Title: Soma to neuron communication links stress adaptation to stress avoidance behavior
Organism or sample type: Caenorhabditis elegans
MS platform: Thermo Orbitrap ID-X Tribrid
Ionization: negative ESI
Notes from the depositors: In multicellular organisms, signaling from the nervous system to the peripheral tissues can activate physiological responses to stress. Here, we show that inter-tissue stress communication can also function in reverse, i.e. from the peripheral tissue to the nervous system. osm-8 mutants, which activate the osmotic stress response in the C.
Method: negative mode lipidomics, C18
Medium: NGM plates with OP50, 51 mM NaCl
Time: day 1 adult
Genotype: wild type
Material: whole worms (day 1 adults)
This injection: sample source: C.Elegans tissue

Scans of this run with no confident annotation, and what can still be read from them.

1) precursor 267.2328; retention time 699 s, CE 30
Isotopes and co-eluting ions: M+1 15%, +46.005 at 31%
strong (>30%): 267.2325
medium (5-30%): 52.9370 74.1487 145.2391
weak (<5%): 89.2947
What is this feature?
Tentative composition C17H31O2-. Possibly formed in the source.

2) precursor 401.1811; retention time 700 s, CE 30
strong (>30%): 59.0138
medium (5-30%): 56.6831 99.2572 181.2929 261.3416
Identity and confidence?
Tentative composition C19H29O9-. A better scan would help confirm this. Estimated probability 0.86. The spectrum may be mixed.
Peak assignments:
  59.0138 C2H3O2-

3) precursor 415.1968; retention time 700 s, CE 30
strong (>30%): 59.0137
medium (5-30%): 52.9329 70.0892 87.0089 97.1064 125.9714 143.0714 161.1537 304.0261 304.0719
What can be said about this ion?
The ion is C20H31O9-. A better scan would help confirm this. Estimated probability 0.94. The spectrum may be mixed.
Peak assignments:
  59.0137 C2H3O2-
  87.0089 C3H3O3-
  143.0714 C7H11O3-

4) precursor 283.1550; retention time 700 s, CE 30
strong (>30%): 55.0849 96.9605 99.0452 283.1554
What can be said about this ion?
The ion is C15H23O5-. A better scan would help confirm this. The spectrum may be mixed.

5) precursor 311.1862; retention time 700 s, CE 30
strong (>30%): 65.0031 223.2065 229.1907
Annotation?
Tentative composition C17H27O5-. Estimated probability 0.62. The spectrum may be mixed.
Peak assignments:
  65.0031 C4HO-
  223.2065 C15H27O- (loss of C2O4)

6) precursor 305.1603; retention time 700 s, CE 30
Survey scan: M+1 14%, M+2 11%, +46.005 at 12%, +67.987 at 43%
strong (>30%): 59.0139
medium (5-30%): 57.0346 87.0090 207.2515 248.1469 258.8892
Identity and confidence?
Tentative composition C14H25O7-. Estimated probability 0.80.
Peak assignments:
  57.0346 C3H5O-
  59.0139 C2H3O2-
  87.0090 C3H3O3-

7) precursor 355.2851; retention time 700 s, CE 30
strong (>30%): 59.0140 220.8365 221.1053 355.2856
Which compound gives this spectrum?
The ion is C21H39O4-. The spectrum may be mixed.

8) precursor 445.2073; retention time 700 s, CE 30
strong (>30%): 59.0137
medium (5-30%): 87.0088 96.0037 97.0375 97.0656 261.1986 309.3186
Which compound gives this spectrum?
Tentative composition C21H33O10-. A better scan would help confirm this. Estimated probability 0.79. The spectrum may be mixed.
Peak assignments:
  59.0137 C2H3O2-
  87.0088 C3H3O3-
  97.0656 C6H9O-

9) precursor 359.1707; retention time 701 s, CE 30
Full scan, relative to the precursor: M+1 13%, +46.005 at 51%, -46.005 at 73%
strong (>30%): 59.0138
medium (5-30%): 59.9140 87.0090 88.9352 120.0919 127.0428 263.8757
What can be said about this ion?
The ion is C17H27O8-. A better scan would help confirm this. Estimated probability 0.97.
Peak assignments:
  59.0138 C2H3O2-
  87.0090 C3H3O3-

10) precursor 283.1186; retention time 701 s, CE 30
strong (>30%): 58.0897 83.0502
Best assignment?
Tentative composition C14H19O6-. A better scan would help confirm this. Estimated probability 0.83. The spectrum may be mixed.
Peak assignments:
  83.0502 C5H7O-

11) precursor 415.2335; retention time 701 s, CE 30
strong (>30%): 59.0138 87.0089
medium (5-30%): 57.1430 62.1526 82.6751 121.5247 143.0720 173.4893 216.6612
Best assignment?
The ion is C21H35O8-. Estimated probability 0.98. The spectrum may be mixed.
Peak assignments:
  59.0138 C2H3O2-
  87.0089 C3H3O3-
  143.0720 C7H11O3-

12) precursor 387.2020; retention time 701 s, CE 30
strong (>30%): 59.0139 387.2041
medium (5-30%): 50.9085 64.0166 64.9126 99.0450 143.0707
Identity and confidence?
Tentative composition C19H31O8-. Estimated probability 0.69. The spectrum may be mixed.
Peak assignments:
  59.0139 C2H3O2-
  99.0450 C5H7O2-
  143.0707 C7H11O3-
  387.2041 C19H31O8- precursor

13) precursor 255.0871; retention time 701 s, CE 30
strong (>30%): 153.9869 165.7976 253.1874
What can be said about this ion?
Tentative composition C12H15O6-. A better scan would help confirm this. The spectrum may be mixed.

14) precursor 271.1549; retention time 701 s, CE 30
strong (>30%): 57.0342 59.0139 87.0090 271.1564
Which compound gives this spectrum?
Tentative composition C14H23O5-. Estimated probability 0.62. The spectrum may be mixed.
Peak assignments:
  57.0342 C3H5O-
  59.0139 C2H3O2-
  87.0090 C3H3O3- (loss of C11H20O2)
  271.1564 C14H23O5- precursor

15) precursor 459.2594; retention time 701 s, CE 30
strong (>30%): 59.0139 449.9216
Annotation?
The ion is C23H39O9-. A better scan would help confirm this. Estimated probability 0.91. The spectrum may be mixed.
Peak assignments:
  59.0139 C2H3O2-

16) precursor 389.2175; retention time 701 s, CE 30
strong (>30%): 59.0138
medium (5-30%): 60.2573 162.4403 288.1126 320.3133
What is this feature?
Tentative composition C19H33O8-. Estimated probability 0.88. The spectrum may be mixed.
Peak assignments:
  59.0138 C2H3O2-
